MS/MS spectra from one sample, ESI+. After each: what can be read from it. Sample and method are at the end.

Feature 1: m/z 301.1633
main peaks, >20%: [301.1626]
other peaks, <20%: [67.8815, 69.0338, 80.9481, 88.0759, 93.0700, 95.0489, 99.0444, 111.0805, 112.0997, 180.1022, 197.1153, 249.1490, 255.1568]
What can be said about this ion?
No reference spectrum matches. No confident formula. Fragments with one fitting formula: 111.0805 C7H11O+, 99.0444 C5H7O2+, 93.0700 C7H9+, 88.0759 C4H10NO+, 69.0338 C4H5O+. Retention time: 175 s.

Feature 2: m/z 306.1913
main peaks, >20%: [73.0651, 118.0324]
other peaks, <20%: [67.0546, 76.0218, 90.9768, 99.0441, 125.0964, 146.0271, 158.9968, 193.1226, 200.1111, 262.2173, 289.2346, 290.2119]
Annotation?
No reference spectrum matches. No confident formula. Fragments with one fitting formula: 125.0964 C8H13O+, 73.0651 C4H9O+. Retention time: 201 s.

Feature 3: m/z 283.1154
main peaks, >20%: [211.0580 [C8H12NaO5+ loss of C4H8O], 283.1154 [C12H20NaO6+ (precursor)]]
other peaks, <20%: [69.0703 [C5H9+], 90.1108, 95.0856 [C7H11+], 121.1014 [C9H13+], 131.0855 [C10H11+], 139.0007 [C4H4NaO4+], 146.9139, 147.8564, 161.1325, 260.1930, 272.8271, 280.7109]
Annotation?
Ion formula probably C12H20NaO6+. Retention time: 202 s.

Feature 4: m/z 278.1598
main peaks, >20%: [73.0651 [C4H9O+], 80.9481, 149.0238 [C8H5O3+], 260.2007]
other peaks, <20%: [59.0496 [C3H7O+], 87.0807 [C5H11O+], 90.9766, 157.0496, 158.0530, 179.1438, 204.0444, 222.9370, 228.8143, 237.1457]
Which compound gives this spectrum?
Ion formula probably C12H24NO6+. Another ion of the same compound would help confirm this. Retention time: 202 s.

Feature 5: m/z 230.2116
main peaks, >20%: [58.0656 [C3H8N+], 118.0865 [C5H12NO2+], 195.1390, 230.2115 [C13H28NO2+ (precursor)]]
other peaks, <20%: [71.0495 [C4H7O+], 71.0859 [C5H11+], 97.0649 [C6H9O+], 118.9494, 131.0860, 135.1173 [C10H15+ loss of C3H13NO2], 165.9632, 177.1279, 196.1421, 213.1489]
Which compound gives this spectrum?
Ion formula probably C13H28NO2+. Retention time: 218 s.

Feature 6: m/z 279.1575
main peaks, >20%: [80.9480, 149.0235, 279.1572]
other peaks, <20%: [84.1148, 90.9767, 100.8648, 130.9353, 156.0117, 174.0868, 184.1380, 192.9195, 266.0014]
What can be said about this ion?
Composition C14H24NaO4+; not identified further. Another ion of the same compound would help confirm this. Retention time: 223 s.

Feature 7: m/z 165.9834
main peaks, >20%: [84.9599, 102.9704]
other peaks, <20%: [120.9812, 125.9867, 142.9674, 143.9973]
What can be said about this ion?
Likely inorganic or metal-containing ion. Retention time: 249 s.

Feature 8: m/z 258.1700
main peaks, >20%: [81.0701 [C6H9+], 95.0857 [C7H11+], 135.1172 [C10H15+], 163.1121 [C11H15O+ loss of C2H9NO3], 223.1697, 227.1281 [C12H19O4+ loss of CH5N]]
other peaks, <20%: [69.0703 [C5H9+], 74.0604 [C3H8NO+], 93.0700 [C7H9+], 107.0857 [C8H11+], 109.1016 [C8H13+], 113.0600 [C6H9O2+], 121.1014 [C9H13+], 176.1518]
What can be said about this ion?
Ion formula probably C13H24NO4+. Retention time: 252 s.

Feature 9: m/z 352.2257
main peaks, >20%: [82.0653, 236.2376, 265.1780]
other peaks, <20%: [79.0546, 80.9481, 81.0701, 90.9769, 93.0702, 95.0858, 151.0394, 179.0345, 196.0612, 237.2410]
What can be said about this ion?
Composition C16H35NO5P+; not identified further. Some main peaks are unassigned, so the spectrum may be mixed. Retention time: 258 s.

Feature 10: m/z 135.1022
main peaks, >20%: [73.0651 [C4H9O+ loss of C2H6O2], 91.0543, 107.0857, 109.0764]
other peaks, <20%: [71.0294, 74.0685, 79.0544, 89.0598 [C4H9O2+ loss of C2H6O], 93.0699, 95.0605, 96.0684, 105.0702, 107.0493, 118.0654]
Best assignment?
Tentatively 2-(2-Ethoxyethoxy)ethanol, CCOCCOCCO (C6H14O3, [M+H]+). Class: Organooxygen compounds. Retention time: 260 s.
Candidates for C6H14O3 [M+H]+, with the chance of each: 2-(2-Ethoxyethoxy)ethanol, CCOCCOCCO (0.65); none of these (0.35)

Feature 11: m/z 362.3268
main peaks, >20%: [300.2903 [C18H38NO2+ loss of C2H6O2], 362.3269 [C20H44NO4+ (precursor)]]
other peaks, <20%: [57.0703 [C4H9+], 70.0655 [C4H8N+], 81.0702 [C6H9+], 90.9768, 93.0703 [C7H9+], 95.0857 [C7H11+], 126.1102, 132.1026 [C6H14NO2+], 146.1182 [C7H16NO2+], 256.2634 [C16H34NO+], 274.1756, 301.2939]
What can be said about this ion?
Ion formula probably C20H44NO4+. Retention time: 267 s.
Candidates, with the chance of each: CCCCCCCCCCCCN(CCOCCO)CCOCCO as [M+H]+ (0.16); 2-[hexadecyl(2-hydroxyethoxy)amino]oxyethanol, CCCCCCCCCCCCCCCCN(OCCO)OCCO as [M+H]+ (0.08); Solutol HS 15, CCCCCCC(O)CCCCCCCCCCC(=O)OCCO as [M+NH4]+ (0.07); none of these (0.69)

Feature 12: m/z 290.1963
main peaks, >20%: [67.0546 [C5H7+], 74.0603 [C3H8NO+], 95.0855 [C7H11+], 111.0443 [C6H7O2+], 122.0815 [C4H12NO3+], 163.1118 [C11H15O+], 181.1229 [C11H17O2+], 191.1073 [C12H15O2+ loss of C2H13NO3], 227.1279 [C12H19O4+ loss of C2H9NO], 241.1438 [C13H21O4+ loss of CH7NO], 242.2480]
other peaks, <20%: [81.0701 [C6H9+], 95.0492 [C6H7O+], 153.1277 [C10H17O+]]
What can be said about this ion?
Ion formula probably C14H28NO5+. This spectrum alone may not be enough to confirm it. Retention time: 269 s.

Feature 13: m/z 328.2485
main peaks, >20%: [81.0702 [C6H9+], 95.0492 [C6H7O+], 95.0857 [C7H11+], 98.9844, 109.1015 [C8H13+], 226.8937, 264.8734, 275.2012 [C18H27O2+ loss of 2 H2O + NH3], 282.8848, 293.2122 [C18H29O3+ loss of H2O + NH3]]
other peaks, <20%: [69.0702 [C5H9+], 90.9768, 93.0701 [C7H9+], 133.1017 [C10H13+]]
Best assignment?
Ion C18H34NO4+, likely [M+NH4]+ of C18H30O4; structure open. Retention time: 278 s.

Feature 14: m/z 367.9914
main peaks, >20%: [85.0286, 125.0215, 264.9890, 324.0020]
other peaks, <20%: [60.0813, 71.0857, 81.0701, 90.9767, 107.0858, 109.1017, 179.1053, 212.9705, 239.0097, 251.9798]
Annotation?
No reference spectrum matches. Ranked ion formulas (unconfirmed): C8H13NNaO10P2+ 0.11. Losses from the precursor: CO2 to 324.0020. Fragments with one fitting formula: 109.1017 C8H13+, 107.0858 C8H11+, 85.0286 C4H5O2+, 81.0701 C6H9+, 71.0857 C5H11+, 60.0813 C3H10N+. Commonly read as 85.0286 (the acylcarnitine marker), though other structures fit. Retention time: 286 s.

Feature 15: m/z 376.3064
main peaks, >20%: [89.0599, 95.0857 [C7H11+], 107.0858 [C8H11+], 109.1015 [C8H13+], 121.1016 [C9H13+], 135.1173 [C10H15+], 151.0969 [C6H15O4+], 191.1801 [C14H23+]]
other peaks, <20%: [83.0858 [C6H11+], 93.0701 [C7H9+], 133.0864, 136.1207, 149.1327 [C11H17+], 153.1276 [C10H17O+]]
Annotation?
Ion C20H42NO5+, likely [M+NH4]+ of C20H38O5; structure open. Retention time: 289 s.

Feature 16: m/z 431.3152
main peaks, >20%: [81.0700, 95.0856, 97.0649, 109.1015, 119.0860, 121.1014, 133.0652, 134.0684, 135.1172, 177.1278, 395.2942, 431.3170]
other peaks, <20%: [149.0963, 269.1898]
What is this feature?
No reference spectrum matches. No confident formula. Losses from the precursor: 2 H2O to 395.2942. Fragments with one fitting formula: 149.0963 C10H13O+, 135.1172 C10H15+, 121.1014 C9H13+, 119.0860 C9H11+, 109.1015 C8H13+, 97.0649 C6H9O+, 95.0856 C7H11+, 81.0700 C6H9+. Retention time: 310 s.

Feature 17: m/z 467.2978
main peaks, >20%: [467.2980 [C24H44NaO7+ (precursor)]]
other peaks, <20%: [57.0703 [C4H9+], 62.0605, 71.0858 [C5H11+], 81.0700 [C6H9+], 83.0856 [C6H11+], 85.1013 [C6H13+], 95.0857 [C7H11+], 101.0599 [C5H9O2+], 109.1014 [C8H13+], 123.1170 [C9H15+], 155.0105, 313.2732 [C19H37O3+], 327.2895 [C20H39O3+]]
What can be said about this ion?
Ion C24H44NaO7+, likely [M+Na]+ of C24H44O7; structure open. Another ion of the same compound would help confirm this. Retention time: 311 s.

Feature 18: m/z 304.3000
main peaks, >20%: [91.0543 [C7H7+], 212.2377 [C14H30N+ loss of C7H8], 304.2999 [C21H38N+ (precursor)]]
other peaks, <20%: [58.0656 [C3H8N+], 71.0858 [C5H11+], 80.0497 [C5H6N+], 81.0700 [C6H9+], 90.9767, 93.0698 [C7H9+], 95.0855 [C7H11+], 109.1013 [C8H13+], 180.1023, 273.1847, 288.2682 [C20H34N+ loss of CH4]]
Best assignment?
Likely Benzododecinium, CCCCCCCCCCCC[N+](C)(C)Cc1ccccc1 or a close isomer (C21H38N, [M]+). Class: Benzene and substituted derivatives. Retention time: 313 s.
Candidates for C21H38N [M]+, with the chance of each: Benzododecinium, CCCCCCCCCCCC[N+](C)(C)Cc1ccccc1 (0.87); none of these (0.13)

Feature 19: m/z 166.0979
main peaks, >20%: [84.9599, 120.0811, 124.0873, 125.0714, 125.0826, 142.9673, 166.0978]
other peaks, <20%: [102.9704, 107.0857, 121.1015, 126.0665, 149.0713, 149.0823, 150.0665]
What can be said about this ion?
Ion formula probably C8H12N3O+. Retention time: 313 s.

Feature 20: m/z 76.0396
main peaks, >20%: [58.0293 [C2H4NO+ loss of H2O], 76.0396 [C2H6NO2+ (precursor)]]
other peaks, <20%: [58.0656]
Which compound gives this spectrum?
Ion formula probably C2H6NO2+. Retention time: 316 s.
Candidates for C2H5NO2 [M+H]+, with the chance of each: Glycine, NCC(=O)O (0.09); 2-hydroxyacetamide, NC(=O)CO (0.09); 2-aminooxiran-2-ol, NC1(O)CO1 (0.05); 3-aminooxiran-2-ol, NC1OC1O (0.04); Acetohydroxamic acid, CC(=O)NO (0.04); none of these (0.69)

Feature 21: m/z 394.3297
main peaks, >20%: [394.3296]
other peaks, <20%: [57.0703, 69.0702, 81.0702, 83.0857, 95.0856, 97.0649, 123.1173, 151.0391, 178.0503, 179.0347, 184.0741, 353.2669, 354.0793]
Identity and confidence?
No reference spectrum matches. No confident formula. Fragments with one fitting formula: 123.1173 C9H15+, 97.0649 C6H9O+, 95.0856 C7H11+, 83.0857 C6H11+, 81.0702 C6H9+, 69.0702 C5H9+, 57.0703 C4H9+. Retention time: 318 s.

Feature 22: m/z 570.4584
main peaks, >20%: [89.0598 [C4H9O2+], 133.0864 [C6H13O3+]]
other peaks, <20%: [57.0704 [C4H9+], 71.0859 [C5H11+], 73.0651 [C4H9O+], 85.1014 [C6H13+], 87.0442 [C4H7O2+], 90.0633, 95.0857 [C7H11+], 97.1014, 177.1125 [C8H17O4+], 371.2278 [C16H35O9+]]
Best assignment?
[M+NH4]+ of C29H60O9; a weak lead is CCCCCCCCCCCCCOCCOCCOCCOCCOCCOCCOCCOCCO or something close to it. Class: Organooxygen compounds. Retention time: 334 s.
Candidates for C29H60O9 [M+NH4]+, with the chance of each: CCCCCCCCCCCCCOCCOCCOCCOCCOCCOCCOCCOCCO (0.53); CC(C)CCCCCCCCCCOCCOCCOCCOCCOCCOCCOCCOCCO (0.05); CCCCCCCCCCCC(C)OCCOCCOCCOCCOCCOCCOCCOCCO (0.04); none of these (0.38)

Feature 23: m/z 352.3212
main peaks, >20%: [57.0704 [C4H9+], 67.0546 [C5H7+], 69.0702 [C5H9+], 81.0701 [C6H9+], 83.0857 [C6H11+], 95.0857 [C7H11+], 97.1014 [C7H13+], 109.1015 [C8H13+], 123.1172 [C9H15+], 335.2948 [C22H39O2+ loss of NH3], 336.2983]
other peaks, <20%: [121.1015 [C9H13+], 137.1331 [C10H17+], 352.3214 [C22H42NO2+ (precursor)]]
Annotation?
Tentatively the lipid FA 22:3 (C22H38O2, [M+NH4]+). Retention time: 335 s.

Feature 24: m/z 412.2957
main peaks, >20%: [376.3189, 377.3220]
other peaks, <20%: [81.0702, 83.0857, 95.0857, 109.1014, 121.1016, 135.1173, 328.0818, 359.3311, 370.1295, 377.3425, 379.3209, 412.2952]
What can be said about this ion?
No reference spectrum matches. No confident formula. Losses from the precursor: HCl to 376.3189. Fragments with one fitting formula: 135.1173 C10H15+, 121.1016 C9H13+, 109.1014 C8H13+, 95.0857 C7H11+, 81.0702 C6H9+. Retention time: 337 s.

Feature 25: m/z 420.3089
main peaks, >20%: [122.0580 [C5H9NNaO+], 420.3093 [C23H43NNaO4+ (precursor)]]
other peaks, <20%: [57.0703 [C4H9+], 69.0703 [C5H9+], 81.0701 [C6H9+], 95.0856 [C7H11+], 97.1013 [C7H13+], 123.0614, 146.9822, 171.1386 [C10H19O2+], 178.0844 [C8H13NNaO2+], 304.2608 [C18H35NNaO+], 321.1438, 360.2878 [C21H39NNaO2+ loss of C2H4O2]]
Best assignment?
Ion formula probably C23H43NNaO4+. Another ion of the same compound would help confirm this. Retention time: 346 s.

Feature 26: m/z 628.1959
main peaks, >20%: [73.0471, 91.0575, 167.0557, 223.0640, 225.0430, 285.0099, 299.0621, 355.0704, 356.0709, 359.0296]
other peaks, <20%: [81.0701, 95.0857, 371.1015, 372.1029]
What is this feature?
Likely siloxane background ion. Retention time: 351 s.

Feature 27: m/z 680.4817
main peaks, >20%: [57.0704 [C4H9+], 327.0784 [C18H16O4P+], 383.1415 [C22H24O4P+], 439.2045 [C26H32O4P+], 495.2663 [C30H40O4P+], 496.2713, 551.3306 [C34H48O4P+], 607.3908 [C38H56O4P+ loss of C4H11N]]
other peaks, <20%: [69.0703 [C5H9+], 81.0701 [C6H9+], 284.2956 [C18H38NO+], 552.3345, 608.3956, 663.4568 [C42H64O4P+ loss of NH3]]
Identity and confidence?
Likely Tris(2,4-di-tert-butylphenyl)phosphate, CC(C)(C)c1ccc(OP(=O)(Oc2ccc(C(C)(C)C)cc2C(C)(C)C)Oc2ccc(C(C)(C)C)cc2C(C)(C)C)c(C(C)(C)C)c1 or a close isomer (C42H63O4P, [M+NH4]+). Class: Organic phosphoric acids and derivatives. Retention time: 355 s.
Candidates for C42H63O4P [M+NH4]+, with the chance of each: Tris(2,4-di-tert-butylphenyl)phosphate, CC(C)(C)c1ccc(OP(=O)(Oc2ccc(C(C)(C)C)cc2C(C)(C)C)Oc2ccc(C(C)(C)C)cc2C(C)(C)C)c(C(C)(C)C)c1 (0.47); none of these (0.53)

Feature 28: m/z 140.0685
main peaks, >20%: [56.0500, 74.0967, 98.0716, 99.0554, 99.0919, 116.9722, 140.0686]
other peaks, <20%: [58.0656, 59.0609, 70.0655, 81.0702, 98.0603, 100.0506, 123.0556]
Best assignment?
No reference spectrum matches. No confident formula. Fragments with one fitting formula: 100.0506 C3H6N3O+, 99.0554 C4H7N2O+, 98.0716 C4H8N3+, 98.0603 C5H8NO+, 70.0655 C4H8N+, 59.0609 C2H7N2+, 58.0656 C3H8N+, 56.0500 C3H6N+. Commonly read as 70.0655 (proline immonium), though other structures fit. Retention time: 364 s.

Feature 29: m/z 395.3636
main peaks, >20%: [95.0856 [C7H11+], 236.2010 [C15H26NO+], 360.3265 [C24H42NO+ loss of H2O + NH3], 361.3105, 377.3531 [C24H45N2O+ loss of H2O], 378.3573, 395.3637 [C24H47N2O2+ (precursor)]]
other peaks, <20%: [70.0655 [C4H8N+], 81.0701 [C6H9+], 107.0858 [C8H11+], 109.1015 [C8H13+], 168.1750 [C11H22N+], 253.2275 [C15H29N2O+], 378.3364 [C24H44NO2+ loss of NH3]]
Best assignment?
Ion C24H47N2O2+, likely [M+H]+ of C24H46N2O2; structure open. Retention time: 369 s.

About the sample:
Organism or sample type: Mus musculus
Acquired on: Q Exactive
Study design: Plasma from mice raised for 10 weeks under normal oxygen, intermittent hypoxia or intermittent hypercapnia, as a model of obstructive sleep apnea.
Material: blood plasma
Time: 10 weeks
Project: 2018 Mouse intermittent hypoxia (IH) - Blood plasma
Keywords: intermittent hypoxia, Blood plasma
MassIVE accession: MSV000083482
